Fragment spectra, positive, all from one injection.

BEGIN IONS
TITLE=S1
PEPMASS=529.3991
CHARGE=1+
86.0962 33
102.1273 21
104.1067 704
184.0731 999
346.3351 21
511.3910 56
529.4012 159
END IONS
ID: By mass alone: 104.1067 C5H14NO+. Often a marker: 104.1067 (choline); isomers are possible. Formula candidates: C32H53N2O4+ (score 0.69, explains 81%); C25H58N2O7P+ (score 0.21, explains 91%). Retention time: 23.6 min.

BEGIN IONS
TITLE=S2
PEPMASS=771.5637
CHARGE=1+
86.0962 47 C5H12N+
124.9997 28
184.0731 999 C5H15NO4P+
185.0765 361
186.0776 261
187.0805 36
END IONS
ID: Likely the lipid PC 34:4 (C42H76NO8P, [M+NH4]+). Retention time: 23.4 min.

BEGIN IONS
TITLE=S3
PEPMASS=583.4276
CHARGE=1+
118.9948 45
206.9141 42
230.1397 41
232.8390 39
279.7660 38
415.2369 85
471.3013 347 C29H44O3P+
527.3641 999 C33H52O3P+
583.4257 286 C37H60O3P+ precursor
END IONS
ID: C37H60O3P+; most likely C37H59O3P as [M+H]+. No structure assigned. Retention time: 23.6 min.
Ranked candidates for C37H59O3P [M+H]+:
- CCCCC(CC)COP1Oc2c(cc(C(C)(C)C)cc2C(C)(C)C)Cc2cc(C(C)(C)C)cc(C(C)(C)C)c2O1: 0.09
- CCCCCCCCOP1Oc2c(cc(C(C)(C)C)cc2C(C)(C)C)Cc2cc(C(C)(C)C)cc(C(C)(C)C)c2O1: 0.09
- CCCCCCCCOc1c(C(C)(C)C)cc(C(C)(C)C)c2c1Cc1cc(C(C)(C)C)cc(C(C)(C)C)c1OPO2: 0.03
- something else: 0.79

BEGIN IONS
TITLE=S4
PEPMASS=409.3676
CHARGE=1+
55.0541 165 C4H7+
57.0697 85 C4H9+
71.0854 73 C5H11+
81.0698 72 C6H9+
83.0489 131 C5H7O+
95.0854 60 C7H11+
101.0593 803 C5H9O2+
109.1006 99 C8H13+
111.0436 999 C6H7O2+
129.0542 301 C6H9O3+
137.1329 52 C10H17+
229.0007 289
271.0279 187
END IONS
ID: Tentative composition C26H49O3+. Retention time: 23.6 min.

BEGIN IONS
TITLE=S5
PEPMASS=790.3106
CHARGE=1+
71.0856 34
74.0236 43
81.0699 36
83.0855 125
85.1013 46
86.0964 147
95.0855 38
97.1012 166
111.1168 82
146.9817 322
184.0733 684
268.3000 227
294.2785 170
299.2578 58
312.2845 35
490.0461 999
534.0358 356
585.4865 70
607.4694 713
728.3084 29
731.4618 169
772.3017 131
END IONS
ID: By mass alone: 111.1168 C8H15+, 97.1012 C7H13+, 86.0964 C5H12N+, 83.0855 C6H11+. Retention time: 23.5 min.

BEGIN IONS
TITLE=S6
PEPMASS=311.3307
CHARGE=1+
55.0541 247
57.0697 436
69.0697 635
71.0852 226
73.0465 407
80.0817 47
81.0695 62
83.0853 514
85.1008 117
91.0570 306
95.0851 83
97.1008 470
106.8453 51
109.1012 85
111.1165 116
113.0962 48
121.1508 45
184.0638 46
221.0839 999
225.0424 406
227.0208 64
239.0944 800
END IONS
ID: Tentative composition C21H43O+. Much of the strong signal is not assigned to this ion. Retention time: 23.4 min.

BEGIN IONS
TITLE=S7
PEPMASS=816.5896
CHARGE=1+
86.0962 74 C5H12N+
104.1066 23
124.9999 31
146.9815 67 C2H5NaO4P+
184.0730 999
185.0765 92
186.0781 26
634.4898 25
635.4931 118
END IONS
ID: Tentative composition C46H84NNaO7P+. Likely class: Glycerophospholipids. Retention time: 23.6 min.

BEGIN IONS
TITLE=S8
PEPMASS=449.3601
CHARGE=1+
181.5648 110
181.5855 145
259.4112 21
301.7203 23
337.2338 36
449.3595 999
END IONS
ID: Composition C26H50NaO4+; not identified further. Another ion of the same compound would help confirm this. Retention time: 23.5 min.

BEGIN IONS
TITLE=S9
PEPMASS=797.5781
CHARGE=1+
86.0960 69 C5H12N+
124.9996 27
184.0731 999 C5H15NO4P+
185.0765 344
186.0776 213
187.0806 24
198.0889 21
389.1895 21
765.3149 22
END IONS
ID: Likely the lipid PC 36:5 (C44H78NO8P, [M+NH4]+). Retention time: 23.6 min.

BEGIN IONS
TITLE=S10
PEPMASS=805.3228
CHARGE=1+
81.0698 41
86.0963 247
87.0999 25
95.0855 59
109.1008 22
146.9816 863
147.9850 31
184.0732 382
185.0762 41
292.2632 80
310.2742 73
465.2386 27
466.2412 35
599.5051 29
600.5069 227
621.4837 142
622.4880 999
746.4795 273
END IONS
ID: By mass alone: 95.0855 C7H11+, 86.0963 C5H12N+. Retention time: 23.5 min.

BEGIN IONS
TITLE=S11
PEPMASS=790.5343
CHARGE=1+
86.0964 221 C5H12N+
146.9816 435 C2H5NaO4P+
184.0731 582
299.2577 78 C18H35O3+
489.2367 36
490.0455 22
585.4868 95 C38H65O4+
607.4687 999
731.4608 205 C40H69NaO8P+
790.5347 104 C43H78NNaO8P+ precursor
END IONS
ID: C43H78NNaO8P+; most likely C43H78NO8P as [M+Na]+. No structure assigned. Likely class: Glycerophospholipids. Retention time: 23.4 min.

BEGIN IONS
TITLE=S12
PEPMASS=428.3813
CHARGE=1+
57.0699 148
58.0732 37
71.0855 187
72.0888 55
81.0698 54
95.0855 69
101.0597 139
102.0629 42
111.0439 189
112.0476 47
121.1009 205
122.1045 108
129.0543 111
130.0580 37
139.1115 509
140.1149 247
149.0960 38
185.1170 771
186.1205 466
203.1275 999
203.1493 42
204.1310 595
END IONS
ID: By mass alone: 139.1115 C9H15O+, 129.0543 C6H9O3+, 121.1009 C9H13+, 111.0439 C6H7O2+, 101.0597 C5H9O2+, 95.0855 C7H11+, 81.0698 C6H9+, 71.0855 C5H11+, 57.0699 C4H9+. Retention time: 23.5 min.

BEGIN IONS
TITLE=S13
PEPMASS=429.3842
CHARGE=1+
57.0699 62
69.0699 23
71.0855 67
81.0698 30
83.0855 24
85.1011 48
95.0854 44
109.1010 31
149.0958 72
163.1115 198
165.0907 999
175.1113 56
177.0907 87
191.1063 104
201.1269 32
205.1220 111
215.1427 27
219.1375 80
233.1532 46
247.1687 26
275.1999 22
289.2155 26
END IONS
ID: By mass alone: 165.0907 C10H13O2+, 163.1115 C11H15O+, 149.0958 C10H13O+, 71.0855 C5H11+, 57.0699 C4H9+. Retention time: 23.6 min.

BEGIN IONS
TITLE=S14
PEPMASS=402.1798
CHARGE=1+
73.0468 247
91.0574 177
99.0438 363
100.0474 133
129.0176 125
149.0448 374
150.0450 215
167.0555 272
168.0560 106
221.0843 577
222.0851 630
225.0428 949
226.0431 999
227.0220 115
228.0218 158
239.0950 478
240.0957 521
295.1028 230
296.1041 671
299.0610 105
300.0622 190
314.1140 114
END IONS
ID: By mass alone: 167.0555 C6H7N4O2+, 99.0438 C5H7O2+. Retention time: 23.6 min.

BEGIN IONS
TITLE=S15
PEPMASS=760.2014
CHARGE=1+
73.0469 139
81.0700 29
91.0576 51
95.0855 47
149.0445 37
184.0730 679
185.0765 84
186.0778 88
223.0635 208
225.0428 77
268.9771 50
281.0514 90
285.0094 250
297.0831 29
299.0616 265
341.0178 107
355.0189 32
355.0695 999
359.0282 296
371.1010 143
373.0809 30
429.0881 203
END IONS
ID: Reads as siloxane background ion. Retention time: 23.5 min.

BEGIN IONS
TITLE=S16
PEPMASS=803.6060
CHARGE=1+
86.0961 102 C5H12N+
124.9992 27
146.9815 186
184.0731 999 C5H15NO4P+
598.4891 40
619.4749 72
620.4761 378
744.4672 74
END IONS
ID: A weak lead: SM 42:7;O2, C47H83N2O6P, [M+H]+. Retention time: 23.5 min.

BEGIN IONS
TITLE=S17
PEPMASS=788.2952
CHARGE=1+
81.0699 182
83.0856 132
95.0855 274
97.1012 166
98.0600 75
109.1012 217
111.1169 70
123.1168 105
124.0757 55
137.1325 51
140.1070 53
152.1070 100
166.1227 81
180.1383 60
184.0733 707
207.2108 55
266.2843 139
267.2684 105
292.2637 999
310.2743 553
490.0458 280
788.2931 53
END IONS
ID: By mass alone: 166.1227 C10H16NO+, 152.1070 C9H14NO+, 140.1070 C8H14NO+, 137.1325 C10H17+, 124.0757 C7H10NO+, 123.1168 C9H15+, 111.1169 C8H15+, 109.1012 C8H13+, 98.0600 C5H8NO+, 97.1012 C7H13+, 95.0855 C7H11+, 83.0856 C6H11+, 81.0699 C6H9+. Retention time: 23.6 min.

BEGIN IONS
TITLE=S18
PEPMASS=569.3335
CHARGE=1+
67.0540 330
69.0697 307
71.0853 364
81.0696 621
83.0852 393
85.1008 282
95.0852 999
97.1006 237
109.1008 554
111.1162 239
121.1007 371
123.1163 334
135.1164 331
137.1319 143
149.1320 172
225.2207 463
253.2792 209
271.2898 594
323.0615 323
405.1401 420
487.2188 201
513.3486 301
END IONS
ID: By mass alone: 149.1320 C11H17+, 137.1319 C10H17+, 135.1164 C10H15+, 123.1163 C9H15+, 121.1007 C9H13+, 111.1162 C8H15+, 109.1008 C8H13+, 97.1006 C7H13+, 95.0852 C7H11+, 85.1008 C6H13+, 83.0852 C6H11+, 81.0696 C6H9+, 71.0853 C5H11+, 69.0697 C5H9+, 67.0540 C5H7+. Retention time: 23.4 min.

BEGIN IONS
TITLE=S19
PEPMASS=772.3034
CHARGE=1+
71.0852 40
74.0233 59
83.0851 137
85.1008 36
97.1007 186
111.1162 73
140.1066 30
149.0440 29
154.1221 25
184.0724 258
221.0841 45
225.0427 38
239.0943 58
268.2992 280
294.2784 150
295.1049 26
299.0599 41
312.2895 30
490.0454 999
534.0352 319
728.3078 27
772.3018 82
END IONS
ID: By mass alone: 111.1162 C8H15+, 97.1007 C7H13+, 83.0851 C6H11+, 74.0233 C2H4NO2+. Retention time: 23.5 min.

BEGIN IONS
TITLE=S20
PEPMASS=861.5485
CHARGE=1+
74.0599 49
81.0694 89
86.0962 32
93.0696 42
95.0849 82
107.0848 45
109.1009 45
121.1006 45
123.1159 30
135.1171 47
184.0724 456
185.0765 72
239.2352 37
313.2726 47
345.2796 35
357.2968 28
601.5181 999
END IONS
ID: By mass alone: 95.0849 C7H11+, 81.0694 C6H9+. Retention time: 23.5 min.

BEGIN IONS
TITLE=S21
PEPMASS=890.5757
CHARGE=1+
81.0697 62 C6H9+
86.0960 52
95.0855 118 C7H11+
109.1013 52 C8H13+
119.0847 68 C9H11+
146.9818 129
160.1776 51
184.0730 54 C5H15NO4P+
203.0094 60 C7H8O5P+
205.9341 54
299.2564 68 C18H35O3+
327.2888 619 C20H39O3+
455.3195 60 C22H47O9+
568.5306 485
613.5175 999 C40H69O4+
616.7012 65
622.4894 240 C33H68NO9+
702.4280 70
703.8978 58
746.4818 135 C35H73NO13P+
754.5760 53
805.5518 177
END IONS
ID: Tentative composition C46H85NO13P+. A better scan would help confirm this. Retention time: 23.6 min.

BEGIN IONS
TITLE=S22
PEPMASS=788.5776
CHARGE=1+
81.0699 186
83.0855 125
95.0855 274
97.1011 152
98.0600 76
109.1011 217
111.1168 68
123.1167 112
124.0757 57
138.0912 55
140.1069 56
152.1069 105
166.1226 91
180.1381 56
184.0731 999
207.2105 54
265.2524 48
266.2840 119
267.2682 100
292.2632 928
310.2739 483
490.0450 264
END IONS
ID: By mass alone: 166.1226 C10H16NO+, 152.1069 C9H14NO+, 140.1069 C8H14NO+, 138.0912 C8H12NO+, 124.0757 C7H10NO+, 123.1167 C9H15+, 111.1168 C8H15+, 109.1011 C8H13+, 98.0600 C5H8NO+, 97.1011 C7H13+, 95.0855 C7H11+, 83.0855 C6H11+, 81.0699 C6H9+. Retention time: 23.5 min.

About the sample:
Source: Homo sapiens
Mass spectrometer: Orbitrap Eclipse
This injection: material: plasma (NIST SRM 1950 reference material)
Dataset: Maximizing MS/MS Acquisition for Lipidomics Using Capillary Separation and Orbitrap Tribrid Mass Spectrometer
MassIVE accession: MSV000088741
